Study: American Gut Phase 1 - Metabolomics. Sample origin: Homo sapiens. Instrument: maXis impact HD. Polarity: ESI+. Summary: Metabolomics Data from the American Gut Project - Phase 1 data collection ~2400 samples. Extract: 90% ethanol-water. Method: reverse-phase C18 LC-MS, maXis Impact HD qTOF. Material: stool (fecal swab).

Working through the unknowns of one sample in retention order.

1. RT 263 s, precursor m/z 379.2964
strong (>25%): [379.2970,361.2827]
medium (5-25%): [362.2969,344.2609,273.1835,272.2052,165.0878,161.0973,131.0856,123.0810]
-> Ion formula probably C22H39N2O3+. This scan alone may not settle the call.
Peaks:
m/z 379.2970 C22H39N2O3+ precursor
m/z 361.2827 C22H37N2O2+
m/z 131.0856 C10H11+
m/z 123.0810 C8H11O+

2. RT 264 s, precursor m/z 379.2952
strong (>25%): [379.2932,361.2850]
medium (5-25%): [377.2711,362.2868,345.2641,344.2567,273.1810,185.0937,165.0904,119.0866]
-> Ion formula probably C22H39N2O3+.
Peaks:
m/z 379.2932 C22H39N2O3+ precursor
m/z 361.2850 C22H37N2O2+
m/z 345.2641 C22H35NO2+•
m/z 344.2567 C22H34NO2+
m/z 165.0904 C10H13O2+

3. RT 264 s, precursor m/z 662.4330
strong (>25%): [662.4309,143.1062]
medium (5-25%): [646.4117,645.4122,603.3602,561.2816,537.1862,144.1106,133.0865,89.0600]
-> Ion formula probably C30H64NO14+.
Peaks:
m/z 662.4309 C30H64NO14+ precursor
m/z 603.3602 C27H55O14+
m/z 143.1062 C8H15O2+
m/z 133.0865 C6H13O3+
m/z 89.0600 C4H9O2+

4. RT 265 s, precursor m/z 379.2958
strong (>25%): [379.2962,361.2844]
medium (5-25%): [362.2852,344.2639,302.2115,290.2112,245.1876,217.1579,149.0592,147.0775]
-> Ion formula probably C22H39N2O3+.
Peaks:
m/z 379.2962 C22H39N2O3+ precursor
m/z 361.2844 C22H37N2O2+
m/z 302.2115 C19H28NO2+
m/z 290.2112 C18H28NO2+
m/z 217.1579 C15H21O+
m/z 149.0592 C9H9O2+

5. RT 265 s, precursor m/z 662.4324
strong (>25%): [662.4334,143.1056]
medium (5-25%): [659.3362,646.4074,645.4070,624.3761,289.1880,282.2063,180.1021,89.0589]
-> Ion formula probably C30H64NO14+. This scan alone may not settle the call.
Peaks:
m/z 662.4334 C30H64NO14+ precursor
m/z 645.4070 C30H61O14+
m/z 282.2063 C16H28NO3+
m/z 180.1021 C10H14NO2+
m/z 143.1056 C8H15O2+
m/z 89.0589 C4H9O2+

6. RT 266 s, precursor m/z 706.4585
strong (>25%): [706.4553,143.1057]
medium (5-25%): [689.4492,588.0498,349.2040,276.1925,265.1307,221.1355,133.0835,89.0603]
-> Ion formula probably C32H68NO15+. This scan alone may not settle the call.
Peaks:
m/z 706.4553 C32H68NO15+ precursor
m/z 349.2040 C23H27NO2+•
m/z 265.1307 C14H19NO4+•
m/z 143.1057 C8H15O2+
m/z 89.0603 C4H9O2+

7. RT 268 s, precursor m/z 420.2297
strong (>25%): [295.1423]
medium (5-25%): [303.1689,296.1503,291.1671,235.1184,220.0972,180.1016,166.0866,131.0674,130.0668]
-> Ion formula probably C25H30N3O3+.
Peaks:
m/z 303.1689 C17H23N2O3+
m/z 296.1503 C18H20N2O2+•
m/z 295.1423 C18H19N2O2+
m/z 220.0972 C12H14NO3+
m/z 180.1016 C10H14NO2+
m/z 166.0866 C9H12NO2+

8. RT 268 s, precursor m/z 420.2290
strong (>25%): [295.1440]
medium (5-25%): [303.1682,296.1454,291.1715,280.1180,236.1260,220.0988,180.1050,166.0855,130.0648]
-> Ion formula probably C25H30N3O3+.
Peaks:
m/z 303.1682 C17H23N2O3+
m/z 295.1440 C18H19N2O2+
m/z 291.1715 C16H23N2O3+
m/z 220.0988 C15H12N2+•
m/z 166.0855 C9H12NO2+
m/z 130.0648 C9H8N+

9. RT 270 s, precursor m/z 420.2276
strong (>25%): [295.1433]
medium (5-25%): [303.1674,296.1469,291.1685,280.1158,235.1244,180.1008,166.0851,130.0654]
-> Ion formula probably C25H30N3O3+.
Peaks:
m/z 295.1433 C18H19N2O2+
m/z 291.1685 C16H23N2O3+
m/z 180.1008 C10H14NO2+
m/z 166.0851 C9H12NO2+
m/z 130.0654 C9H8N+

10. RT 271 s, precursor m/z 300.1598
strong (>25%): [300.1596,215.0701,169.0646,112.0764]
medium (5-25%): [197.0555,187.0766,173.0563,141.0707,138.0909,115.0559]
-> Ion formula probably C18H22NO3+.

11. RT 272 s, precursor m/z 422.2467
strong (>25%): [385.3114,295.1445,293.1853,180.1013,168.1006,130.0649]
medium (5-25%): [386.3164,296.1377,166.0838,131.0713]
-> Ion formula probably C25H32N3O3+. This scan alone may not settle the call.
Peaks:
m/z 296.1377 C17H18N3O2+
m/z 295.1445 C18H19N2O2+
m/z 293.1853 C16H25N2O3+
m/z 180.1013 C10H14NO2+
m/z 168.1006 C9H14NO2+
m/z 130.0649 C9H8N+

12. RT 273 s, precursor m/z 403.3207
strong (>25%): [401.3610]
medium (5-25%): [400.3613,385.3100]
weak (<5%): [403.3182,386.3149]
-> Ion formula probably C26H43O3+. This scan alone may not settle the call. Some main peaks are unassigned, so the spectrum may be mixed.

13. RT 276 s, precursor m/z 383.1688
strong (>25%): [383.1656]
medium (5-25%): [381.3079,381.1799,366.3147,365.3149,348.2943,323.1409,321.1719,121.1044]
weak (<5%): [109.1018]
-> Ion formula probably C17H28NaO8+. This scan alone may not settle the call.

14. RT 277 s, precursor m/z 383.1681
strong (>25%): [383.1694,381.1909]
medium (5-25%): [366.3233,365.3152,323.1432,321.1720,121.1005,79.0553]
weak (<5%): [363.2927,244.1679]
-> Ion formula probably C17H28NaO8+. This scan alone may not settle the call.

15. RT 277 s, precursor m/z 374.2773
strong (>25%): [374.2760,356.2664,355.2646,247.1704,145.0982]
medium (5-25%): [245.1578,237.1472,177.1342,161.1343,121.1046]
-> No confident match or formula.
